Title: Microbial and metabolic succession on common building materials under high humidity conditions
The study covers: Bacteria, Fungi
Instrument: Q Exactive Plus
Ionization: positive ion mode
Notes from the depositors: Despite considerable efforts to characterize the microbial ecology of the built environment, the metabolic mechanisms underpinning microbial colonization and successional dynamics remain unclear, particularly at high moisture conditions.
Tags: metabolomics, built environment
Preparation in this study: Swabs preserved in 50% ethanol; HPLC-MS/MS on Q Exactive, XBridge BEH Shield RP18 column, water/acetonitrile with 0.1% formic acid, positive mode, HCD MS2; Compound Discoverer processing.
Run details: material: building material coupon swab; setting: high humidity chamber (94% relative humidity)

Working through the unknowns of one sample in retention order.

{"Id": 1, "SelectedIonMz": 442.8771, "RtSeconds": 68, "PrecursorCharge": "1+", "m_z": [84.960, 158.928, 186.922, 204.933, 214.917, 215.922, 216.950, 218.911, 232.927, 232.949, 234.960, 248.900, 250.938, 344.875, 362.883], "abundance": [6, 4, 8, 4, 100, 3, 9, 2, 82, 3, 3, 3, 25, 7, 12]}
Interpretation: Reads as inorganic or metal-containing ion. (p = 0.80)

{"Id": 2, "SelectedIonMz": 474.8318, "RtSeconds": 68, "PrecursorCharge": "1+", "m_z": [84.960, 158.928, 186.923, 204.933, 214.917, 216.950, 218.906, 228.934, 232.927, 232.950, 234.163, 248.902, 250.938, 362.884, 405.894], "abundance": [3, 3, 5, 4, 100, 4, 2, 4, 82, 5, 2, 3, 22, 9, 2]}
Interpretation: Reads as inorganic or metal-containing ion. (p = 0.80)

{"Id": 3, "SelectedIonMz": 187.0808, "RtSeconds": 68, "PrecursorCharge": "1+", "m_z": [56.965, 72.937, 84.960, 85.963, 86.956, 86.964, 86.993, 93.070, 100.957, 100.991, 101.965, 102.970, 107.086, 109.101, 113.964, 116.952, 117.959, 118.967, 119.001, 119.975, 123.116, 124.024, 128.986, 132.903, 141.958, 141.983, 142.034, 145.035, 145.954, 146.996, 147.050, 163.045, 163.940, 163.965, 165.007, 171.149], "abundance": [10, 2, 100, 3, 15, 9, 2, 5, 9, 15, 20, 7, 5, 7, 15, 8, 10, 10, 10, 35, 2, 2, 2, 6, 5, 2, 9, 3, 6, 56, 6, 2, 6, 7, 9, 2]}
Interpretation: Not annotated.

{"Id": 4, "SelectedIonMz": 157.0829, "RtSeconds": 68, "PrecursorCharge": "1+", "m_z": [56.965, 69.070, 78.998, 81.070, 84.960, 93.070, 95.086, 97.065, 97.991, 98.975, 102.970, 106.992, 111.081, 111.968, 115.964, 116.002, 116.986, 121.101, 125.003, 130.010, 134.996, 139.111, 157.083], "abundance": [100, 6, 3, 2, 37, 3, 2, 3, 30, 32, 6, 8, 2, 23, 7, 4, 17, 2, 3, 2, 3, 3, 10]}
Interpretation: Ion formula probably C6H14NaO3+. This scan alone may not settle the call. Some main peaks are unassigned, so the spectrum may be mixed.

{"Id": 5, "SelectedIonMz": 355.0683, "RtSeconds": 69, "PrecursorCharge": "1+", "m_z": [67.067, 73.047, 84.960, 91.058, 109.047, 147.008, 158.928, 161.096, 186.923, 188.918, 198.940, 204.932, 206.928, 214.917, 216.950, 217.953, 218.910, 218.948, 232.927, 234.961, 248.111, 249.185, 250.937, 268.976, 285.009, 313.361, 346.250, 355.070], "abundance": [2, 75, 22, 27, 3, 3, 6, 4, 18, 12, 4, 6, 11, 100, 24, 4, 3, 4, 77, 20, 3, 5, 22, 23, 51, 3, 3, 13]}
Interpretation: Reads as inorganic or metal-containing ion. (p = 0.80)

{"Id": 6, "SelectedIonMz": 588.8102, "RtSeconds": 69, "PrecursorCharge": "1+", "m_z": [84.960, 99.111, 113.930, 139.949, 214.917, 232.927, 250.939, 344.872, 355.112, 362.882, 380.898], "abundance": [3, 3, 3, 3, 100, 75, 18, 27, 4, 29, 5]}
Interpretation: Reads as inorganic or metal-containing ion. (p = 0.80)

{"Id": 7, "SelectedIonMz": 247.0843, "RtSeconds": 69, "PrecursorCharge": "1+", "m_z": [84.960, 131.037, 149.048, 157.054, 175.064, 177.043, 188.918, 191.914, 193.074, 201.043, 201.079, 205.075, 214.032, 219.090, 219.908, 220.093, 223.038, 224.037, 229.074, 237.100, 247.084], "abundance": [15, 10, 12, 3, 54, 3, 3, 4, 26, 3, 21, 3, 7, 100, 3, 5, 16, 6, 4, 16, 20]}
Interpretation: Probably not a sample metabolite as such: calcium adduct ion, CaC9H19O5+. (p = 0.56)

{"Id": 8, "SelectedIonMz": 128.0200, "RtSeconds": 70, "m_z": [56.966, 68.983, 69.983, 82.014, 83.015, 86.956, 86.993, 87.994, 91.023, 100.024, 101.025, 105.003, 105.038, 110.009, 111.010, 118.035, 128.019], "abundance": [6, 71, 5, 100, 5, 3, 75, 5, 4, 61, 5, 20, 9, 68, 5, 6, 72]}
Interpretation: Probably not a sample metabolite as such: magnesium adduct ion, MgC3H6NO3+. (p = 0.56)

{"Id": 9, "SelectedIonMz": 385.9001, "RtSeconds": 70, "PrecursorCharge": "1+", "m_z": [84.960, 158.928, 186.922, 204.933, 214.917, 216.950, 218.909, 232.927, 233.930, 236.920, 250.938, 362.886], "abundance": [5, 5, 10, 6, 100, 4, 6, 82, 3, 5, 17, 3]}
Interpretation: Reads as inorganic or metal-containing ion. (p = 0.80)

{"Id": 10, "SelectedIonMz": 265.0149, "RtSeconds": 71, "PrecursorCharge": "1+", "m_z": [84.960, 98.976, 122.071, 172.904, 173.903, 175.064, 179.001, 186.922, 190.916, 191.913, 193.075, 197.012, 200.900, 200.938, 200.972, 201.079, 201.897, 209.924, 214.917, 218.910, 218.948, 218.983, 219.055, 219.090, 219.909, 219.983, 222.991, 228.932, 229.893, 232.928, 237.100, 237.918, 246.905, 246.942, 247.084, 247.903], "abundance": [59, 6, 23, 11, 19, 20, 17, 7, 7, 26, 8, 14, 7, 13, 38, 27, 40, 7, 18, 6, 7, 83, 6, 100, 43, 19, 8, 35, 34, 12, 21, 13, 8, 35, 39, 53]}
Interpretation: Reads as inorganic or metal-containing ion. (p = 0.80)

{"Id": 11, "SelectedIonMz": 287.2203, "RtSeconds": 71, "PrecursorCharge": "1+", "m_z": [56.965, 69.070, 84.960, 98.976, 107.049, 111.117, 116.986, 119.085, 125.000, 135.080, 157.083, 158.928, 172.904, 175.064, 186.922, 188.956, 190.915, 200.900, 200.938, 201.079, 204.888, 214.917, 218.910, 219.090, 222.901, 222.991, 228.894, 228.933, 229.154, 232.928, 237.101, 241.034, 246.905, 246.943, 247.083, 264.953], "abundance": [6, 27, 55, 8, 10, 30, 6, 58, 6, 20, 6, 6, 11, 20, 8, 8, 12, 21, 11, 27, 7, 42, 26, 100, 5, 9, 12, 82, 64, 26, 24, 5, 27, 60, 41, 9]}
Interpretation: Likely formula C16H30O4 ([M+H]+, ion C16H31O4+). Some main peaks are unassigned, so the spectrum may be mixed.

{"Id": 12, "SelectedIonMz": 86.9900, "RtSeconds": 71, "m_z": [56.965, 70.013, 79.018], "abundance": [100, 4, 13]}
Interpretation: Reads as inorganic or metal-containing ion. (p = 0.80)

{"Id": 13, "SelectedIonMz": 244.1106, "RtSeconds": 72, "PrecursorCharge": "1+", "m_z": [60.081, 70.066, 84.081, 84.960, 98.975, 126.024, 129.102, 141.048, 142.051, 175.064, 193.075, 200.121, 201.124, 202.970, 203.058, 203.075, 220.981, 221.069, 221.931, 221.982, 244.111], "abundance": [17, 2, 5, 12, 2, 5, 3, 100, 3, 10, 4, 37, 2, 12, 16, 2, 27, 7, 3, 3, 3], "label": ["C3H10N+ protonated trimethylamine", "", "C5H10N+", "", "", "", "", "C6H9N2S+", "", "", "", "C9H18N3S+ loss of CO2", "", "", "", "", "", "", "", "", "C10H18N3O2S+ precursor"]}
Interpretation: [M+H]+ of C10H17N3O2S, probably S-methyl-ergothioneine, CSc1ncc(CC(C(=O)[O-])[N+](C)(C)C)[nH]1. Class: Carboxylic acids and derivatives. (p = 0.75).
Structure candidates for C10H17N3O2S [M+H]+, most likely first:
  S-methyl-ergothioneine, CSc1ncc(CC(C(=O)[O-])[N+](C)(C)C)[nH]1: 0.75
  other: 0.25

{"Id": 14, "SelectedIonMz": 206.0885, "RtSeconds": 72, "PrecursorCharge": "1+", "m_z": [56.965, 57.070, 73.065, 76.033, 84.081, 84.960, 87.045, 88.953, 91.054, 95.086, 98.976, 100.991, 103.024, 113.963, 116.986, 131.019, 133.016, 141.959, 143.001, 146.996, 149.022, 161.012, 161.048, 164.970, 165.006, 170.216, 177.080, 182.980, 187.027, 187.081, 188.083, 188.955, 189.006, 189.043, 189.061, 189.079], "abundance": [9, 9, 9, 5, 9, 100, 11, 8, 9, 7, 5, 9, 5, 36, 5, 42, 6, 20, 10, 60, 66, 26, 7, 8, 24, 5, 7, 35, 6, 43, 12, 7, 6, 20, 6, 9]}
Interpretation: Ion formula probably C12H13O3+. The selected precursor is its M+1 isotope peak.

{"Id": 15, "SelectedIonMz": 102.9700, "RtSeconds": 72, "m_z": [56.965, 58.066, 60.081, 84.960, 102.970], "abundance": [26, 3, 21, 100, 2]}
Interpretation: Reads as inorganic or metal-containing ion. (p = 0.80)

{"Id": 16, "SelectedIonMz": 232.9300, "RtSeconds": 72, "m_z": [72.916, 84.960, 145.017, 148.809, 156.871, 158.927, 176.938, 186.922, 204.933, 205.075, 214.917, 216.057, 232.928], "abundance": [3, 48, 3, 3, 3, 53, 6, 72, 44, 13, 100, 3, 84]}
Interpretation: Reads as inorganic or metal-containing ion. (p = 0.80)
